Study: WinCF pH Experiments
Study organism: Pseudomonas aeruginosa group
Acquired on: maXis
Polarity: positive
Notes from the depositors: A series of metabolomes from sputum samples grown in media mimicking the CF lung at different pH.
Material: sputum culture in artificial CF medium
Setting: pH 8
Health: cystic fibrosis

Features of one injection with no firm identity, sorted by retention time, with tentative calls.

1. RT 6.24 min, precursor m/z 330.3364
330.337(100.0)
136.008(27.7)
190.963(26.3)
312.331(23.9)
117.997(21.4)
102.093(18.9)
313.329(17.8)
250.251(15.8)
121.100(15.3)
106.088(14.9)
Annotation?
Tentative composition C20H44NO2+. A better scan would help confirm this. Much of the strong signal is not assigned to this ion.

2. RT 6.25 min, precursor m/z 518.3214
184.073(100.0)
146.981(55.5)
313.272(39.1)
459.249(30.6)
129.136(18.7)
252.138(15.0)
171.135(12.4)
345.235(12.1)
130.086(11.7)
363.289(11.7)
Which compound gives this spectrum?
Tentative composition C24H50NNaO7P+. Likely class: Glycerophospholipids. Estimated probability 0.63.
Fragment ions: 459.249 C21H41NaO7P+ (loss of C3H9N) | 313.272 C19H37O3+ | 146.981 C2H5NaO4P+ | 130.086 C6H12NO2+

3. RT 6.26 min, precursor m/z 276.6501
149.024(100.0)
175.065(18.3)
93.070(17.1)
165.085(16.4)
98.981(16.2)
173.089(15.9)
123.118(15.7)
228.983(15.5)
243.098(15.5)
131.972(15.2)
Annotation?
No confident match or formula.

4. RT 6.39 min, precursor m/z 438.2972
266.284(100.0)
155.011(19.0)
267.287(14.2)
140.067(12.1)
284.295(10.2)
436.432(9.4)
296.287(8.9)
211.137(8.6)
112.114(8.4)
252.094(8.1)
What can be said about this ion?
Tentative composition C21H45NO6P+. Estimated probability 0.87.
Fragment ions: 284.295 C18H38NO+ (loss of C3H7O5P) | 266.284 C18H36N+ (loss of C3H9O6P) | 155.011 C3H8O5P+

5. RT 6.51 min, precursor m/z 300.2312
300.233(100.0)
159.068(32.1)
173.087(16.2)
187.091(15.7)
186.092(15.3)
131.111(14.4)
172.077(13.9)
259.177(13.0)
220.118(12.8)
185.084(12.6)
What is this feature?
Tentative composition C20H30NO+. A better scan would help confirm this.

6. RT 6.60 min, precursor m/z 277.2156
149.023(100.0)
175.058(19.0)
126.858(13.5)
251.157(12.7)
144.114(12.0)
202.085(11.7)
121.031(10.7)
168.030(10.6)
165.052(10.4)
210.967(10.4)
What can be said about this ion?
Tentative composition C18H29O2+. Much of the strong signal is not assigned to this ion.

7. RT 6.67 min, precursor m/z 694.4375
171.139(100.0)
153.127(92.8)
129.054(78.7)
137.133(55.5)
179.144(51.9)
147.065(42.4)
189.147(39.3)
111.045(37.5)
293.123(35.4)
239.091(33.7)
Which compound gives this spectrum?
Tentative composition C34H64NO13+. Estimated probability 0.60.
Structure candidates for C34H60O13 [M+NH4]+, most likely first: CCCCCCC=CCC(CC(=O)O)OC(=O)CC(CCCCCCC)OC1OC(C)C(O)C(O)C1OC1OC(C)C(O)C(O)C1O (0.10) | CCCCCCCCCC(=CC(=O)O)OC(=O)CC(CCCCCCC)OC1OC(C)C(O)C(O)C1OC1OC(C)C(O)C(O)C1O (0.07) | CCCCCC=CCCC(CC(=O)OC(CCCCCCC)CC(=O)O)OC1OC(C)C(O)C(O)C1OC1OC(C)C(O)C(O)C1O (0.06) | Ustilipid B, CCCCCCCCCCCCCCCC(=O)OC1C(OC(C)=O)C(COC(C)=O)OC(OCC(O)C(O)CO)C1OC(=O)CCC (0.05) | Ustilipid E3, CCCCCCCCCCCCCCCC(=O)OC1C(OC(C)=O)C(COC(C)=O)OC(OCC(O)C(O)CO)C1OC(=O)C(C)C (0.05) | none of these (0.67)
Fragment ions: 293.123 C12H21O8+ | 239.091 C12H15O5+ | 189.147 C10H21O3+ | 179.144 C12H19O+ | 171.139 C10H19O2+ | 153.127 C10H17O+ | 147.065 C6H11O4+ | 137.133 C10H17+ | 129.054 C6H9O3+ | 111.045 C6H7O2+

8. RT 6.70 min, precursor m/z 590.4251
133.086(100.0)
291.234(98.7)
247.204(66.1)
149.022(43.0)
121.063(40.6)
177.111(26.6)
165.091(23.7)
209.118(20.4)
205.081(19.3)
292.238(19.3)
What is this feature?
Tentative composition C31H60NO9+. A better scan would help confirm this.

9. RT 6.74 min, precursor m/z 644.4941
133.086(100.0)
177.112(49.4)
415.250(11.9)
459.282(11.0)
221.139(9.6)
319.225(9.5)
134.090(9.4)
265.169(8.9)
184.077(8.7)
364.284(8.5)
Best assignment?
[M+NH4]+ of C32H66O11; a weak lead is CCCCCCCCCCCCOCCOCCOCCOCCOCCOCCOCCOCCOCCOCCO or something close to it. Likely class: Organooxygen compounds. Estimated probability 0.68.
Structure candidates for C32H66O11 [M+NH4]+, most likely first: CCCCCCCCCCCCOCCOCCOCCOCCOCCOCCOCCOCCOCCOCCO (0.68) | none of these (0.32)
Fragment ions: 459.282 C20H43O11+ (loss of C12H27N) | 319.225 C20H31O3+ | 221.139 C10H21O5+ | 177.112 C8H17O4+ | 133.086 C6H13O3+

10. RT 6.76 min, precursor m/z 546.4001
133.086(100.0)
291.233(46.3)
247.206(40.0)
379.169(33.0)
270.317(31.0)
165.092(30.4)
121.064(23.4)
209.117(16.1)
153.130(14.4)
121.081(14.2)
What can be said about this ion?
Tentative composition C29H56NO8+. Likely class: Phenol ethers. Estimated probability 0.83.
Fragment ions: 291.233 C19H31O2+ | 270.317 C18H40N+ | 247.206 C17H27O+ | 209.117 C12H17O3+ | 165.092 C10H13O2+ | 121.064 C8H9O+

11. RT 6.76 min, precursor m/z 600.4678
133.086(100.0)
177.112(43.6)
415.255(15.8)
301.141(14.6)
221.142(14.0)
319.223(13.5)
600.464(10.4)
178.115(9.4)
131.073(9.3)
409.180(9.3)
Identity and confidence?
[M+NH4]+ of C30H62O10; a weak lead is Polidocanol, CCCCCCCCCCCCOCCOCCOCCOCCOCCOCCOCCOCCOCCO or something close to it. Likely class: Organooxygen compounds. Estimated probability 0.61.
Structure candidates for C30H62O10 [M+NH4]+, most likely first: Polidocanol, CCCCCCCCCCCCOCCOCCOCCOCCOCCOCCOCCOCCOCCO (0.61) | none of these (0.39)
Fragment ions: 600.464 C30H66NO10+ (precursor) | 415.255 C18H39O10+ (loss of C12H27N) | 221.142 C13H19NO2+• | 177.112 C8H17O4+ | 133.086 C6H13O3+

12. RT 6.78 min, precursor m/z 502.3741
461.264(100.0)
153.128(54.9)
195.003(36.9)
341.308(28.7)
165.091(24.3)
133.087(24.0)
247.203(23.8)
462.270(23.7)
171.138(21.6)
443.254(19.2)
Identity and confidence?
Tentative composition C27H52NO7+. A better scan would help confirm this. Much of the strong signal is not assigned to this ion.

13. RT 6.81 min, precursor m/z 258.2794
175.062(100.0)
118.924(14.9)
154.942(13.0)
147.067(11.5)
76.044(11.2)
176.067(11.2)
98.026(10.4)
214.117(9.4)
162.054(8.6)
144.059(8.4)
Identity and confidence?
Tentative composition C16H36NO+. Much of the strong signal is not assigned to this ion.

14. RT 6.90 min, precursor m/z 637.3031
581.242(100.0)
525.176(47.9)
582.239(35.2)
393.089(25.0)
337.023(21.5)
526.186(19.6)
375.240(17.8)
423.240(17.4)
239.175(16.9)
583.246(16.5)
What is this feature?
Losses from the precursor: C4H8 to 581.242.

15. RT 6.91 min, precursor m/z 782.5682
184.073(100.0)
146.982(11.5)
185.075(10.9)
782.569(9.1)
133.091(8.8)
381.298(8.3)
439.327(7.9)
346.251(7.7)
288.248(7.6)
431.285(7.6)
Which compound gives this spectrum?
Ion C44H81NO8P+, likely [M+H]+ of C44H80NO8P; structure open. Likely class: Glycerophospholipids. Estimated probability 0.90.
Fragment ions: 782.569 C44H81NO8P+ (precursor) | 381.298 C23H41O4+ | 184.073 C5H15NO4P+

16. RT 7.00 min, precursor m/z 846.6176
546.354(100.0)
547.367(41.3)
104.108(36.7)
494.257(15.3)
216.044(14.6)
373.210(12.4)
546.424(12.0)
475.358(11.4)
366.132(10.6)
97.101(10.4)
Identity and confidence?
Tentative composition C46H89NO10P+. A better scan would help confirm this. Estimated probability 0.79.
Fragment ions: 546.424 C34H58O5+• | 546.354 C28H53NO7P+ | 373.210 C18H31NO7+• | 104.108 C5H14NO+ | 97.101 C7H13+

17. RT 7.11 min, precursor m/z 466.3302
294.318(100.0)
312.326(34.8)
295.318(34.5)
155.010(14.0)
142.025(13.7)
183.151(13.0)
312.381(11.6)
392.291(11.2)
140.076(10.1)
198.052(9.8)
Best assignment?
Ion formula C23H49NO6P+; adduct and structure open. A better scan would help confirm this.

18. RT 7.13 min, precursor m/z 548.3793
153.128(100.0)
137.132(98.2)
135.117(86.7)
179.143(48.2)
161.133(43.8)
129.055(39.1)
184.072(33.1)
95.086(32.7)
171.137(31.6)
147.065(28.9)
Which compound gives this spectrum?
Fragments with one fitting formula: 161.133 C12H17+, 153.128 C10H17O+, 137.132 C10H17+, 135.117 C10H15+, 129.055 C6H9O3+, 95.086 C7H11+. Formula candidates: C28H54NO9+, score 0.41.

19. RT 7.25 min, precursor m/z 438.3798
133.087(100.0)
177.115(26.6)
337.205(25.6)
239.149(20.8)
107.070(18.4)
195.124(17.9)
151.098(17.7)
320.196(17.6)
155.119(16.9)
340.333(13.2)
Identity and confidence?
Fragments with one fitting formula: 155.119 C8H15N2O+, 133.087 C6H13O3+, 107.070 C4H11O3+. Often a marker: 133.087 (polyethylene glycol unit); isomers are possible.

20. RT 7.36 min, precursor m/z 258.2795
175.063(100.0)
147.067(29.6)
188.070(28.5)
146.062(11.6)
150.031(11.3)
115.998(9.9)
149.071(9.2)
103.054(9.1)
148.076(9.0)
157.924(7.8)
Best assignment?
Unknown.

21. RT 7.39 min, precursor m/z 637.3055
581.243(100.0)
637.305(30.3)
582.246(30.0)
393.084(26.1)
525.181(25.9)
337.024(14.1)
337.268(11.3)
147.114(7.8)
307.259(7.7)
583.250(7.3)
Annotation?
Losses from the precursor: C4H8 to 581.243.

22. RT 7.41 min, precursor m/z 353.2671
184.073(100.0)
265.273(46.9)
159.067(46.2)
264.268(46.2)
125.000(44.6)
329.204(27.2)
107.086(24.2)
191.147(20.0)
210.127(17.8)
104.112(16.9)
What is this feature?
Fragments with one fitting formula: 107.086 C8H11+.

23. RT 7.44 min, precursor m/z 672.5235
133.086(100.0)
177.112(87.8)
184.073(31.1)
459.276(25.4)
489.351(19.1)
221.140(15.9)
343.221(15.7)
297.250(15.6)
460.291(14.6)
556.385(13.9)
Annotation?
Fragments with one fitting formula: 133.086 C6H13O3+. Often a marker: 133.086 (polyethylene glycol unit); isomers are possible.

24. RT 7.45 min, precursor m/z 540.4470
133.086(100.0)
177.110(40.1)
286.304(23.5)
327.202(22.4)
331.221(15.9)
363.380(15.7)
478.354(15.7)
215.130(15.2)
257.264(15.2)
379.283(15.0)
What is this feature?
Ion C28H62NO8+, likely [M+NH4]+ of C28H58O8; structure open.

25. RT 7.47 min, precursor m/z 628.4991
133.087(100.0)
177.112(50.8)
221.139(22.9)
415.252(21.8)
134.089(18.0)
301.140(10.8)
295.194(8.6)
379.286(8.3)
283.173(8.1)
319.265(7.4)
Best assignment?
Ion C32H70NO10+, likely [M+NH4]+ of C32H66O10; structure open. Estimated probability 0.75.
Structure candidates for C32H66O10 [M+NH4]+, most likely first: CCCCCCCCCCCCCCOCCOCCOCCOCCOCCOCCOCCOCCOCCO (0.46) | CC(C)(C)OCCCCCCCCCCCCOCCOCCOCCOCCOCCOCCOCCOCCO (0.06) | none of these (0.48)
Fragment ions: 415.252 C18H39O10+ | 319.265 C21H35O2+ | 221.139 C10H21O5+ | 177.112 C8H17O4+ | 133.087 C6H13O3+

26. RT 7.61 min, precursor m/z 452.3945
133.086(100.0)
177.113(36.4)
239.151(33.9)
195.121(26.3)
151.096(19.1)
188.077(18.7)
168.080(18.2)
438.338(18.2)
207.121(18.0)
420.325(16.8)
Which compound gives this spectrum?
Tentative composition C24H54NO6+.

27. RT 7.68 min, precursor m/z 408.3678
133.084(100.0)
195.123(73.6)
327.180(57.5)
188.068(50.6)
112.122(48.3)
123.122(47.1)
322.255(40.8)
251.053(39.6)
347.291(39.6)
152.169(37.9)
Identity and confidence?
No confident match or formula.

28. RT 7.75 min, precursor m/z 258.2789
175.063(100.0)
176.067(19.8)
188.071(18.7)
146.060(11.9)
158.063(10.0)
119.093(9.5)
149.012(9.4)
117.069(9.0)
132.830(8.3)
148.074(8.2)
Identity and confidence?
Tentative composition C16H36NO+. Much of the strong signal is not assigned to this ion.

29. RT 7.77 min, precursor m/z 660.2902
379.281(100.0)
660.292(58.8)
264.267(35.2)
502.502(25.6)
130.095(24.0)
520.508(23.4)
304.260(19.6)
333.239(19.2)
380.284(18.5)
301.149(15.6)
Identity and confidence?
Tentative composition C38H43N3NaO4S+. A better scan would help confirm this.

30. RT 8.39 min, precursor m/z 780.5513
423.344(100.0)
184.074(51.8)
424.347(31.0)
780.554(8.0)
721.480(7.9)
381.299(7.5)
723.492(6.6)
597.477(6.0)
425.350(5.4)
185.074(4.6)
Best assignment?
Probably PC 36:5, C44H78NO8P, as [M+H]+. Estimated probability 0.75.
Fragment ions: 780.554 C44H79NO8P+ (precursor) | 723.492 C41H72O8P+ (loss of C3H7N) | 721.480 C41H70O8P+ (loss of C3H9N) | 423.344 C26H47O4+ | 381.299 C23H41O4+ | 184.074 C5H15NO4P+

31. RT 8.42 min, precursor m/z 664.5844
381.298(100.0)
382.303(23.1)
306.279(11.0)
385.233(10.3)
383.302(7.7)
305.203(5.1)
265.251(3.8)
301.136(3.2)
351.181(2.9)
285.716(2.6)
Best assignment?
Tentative composition C39H79NNaO5+. Another ion of the same compound would help confirm this. Estimated probability 0.82.
Fragment ions: 381.298 C21H42NaO4+ | 306.279 C20H36NO+

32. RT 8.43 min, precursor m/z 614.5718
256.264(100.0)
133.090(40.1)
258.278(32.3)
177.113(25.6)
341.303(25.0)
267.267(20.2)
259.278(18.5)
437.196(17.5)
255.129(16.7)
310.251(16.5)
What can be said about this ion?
Tentative composition C37H76NO5+.

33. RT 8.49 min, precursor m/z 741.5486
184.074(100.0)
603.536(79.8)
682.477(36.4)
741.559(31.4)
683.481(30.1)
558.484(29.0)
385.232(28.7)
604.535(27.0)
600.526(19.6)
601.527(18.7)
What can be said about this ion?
Tentative composition C41H78N2O7P+. A better scan would help confirm this. Estimated probability 0.65.
Fragment ions: 741.559 C41H78N2O7P+ (precursor) | 682.477 C38H69NO7P+ (loss of C3H9N) | 184.074 C5H15NO4P+

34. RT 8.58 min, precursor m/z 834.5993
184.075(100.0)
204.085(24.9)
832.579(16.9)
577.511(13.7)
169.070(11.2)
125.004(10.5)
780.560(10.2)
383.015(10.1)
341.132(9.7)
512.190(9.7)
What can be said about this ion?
Probably PC 40:6, C48H84NO8P, as [M+H]+. Estimated probability 0.75.
Fragment ions: 780.560 C45H81O8P+• | 204.085 C8H14NO5+ | 184.075 C12H10NO+
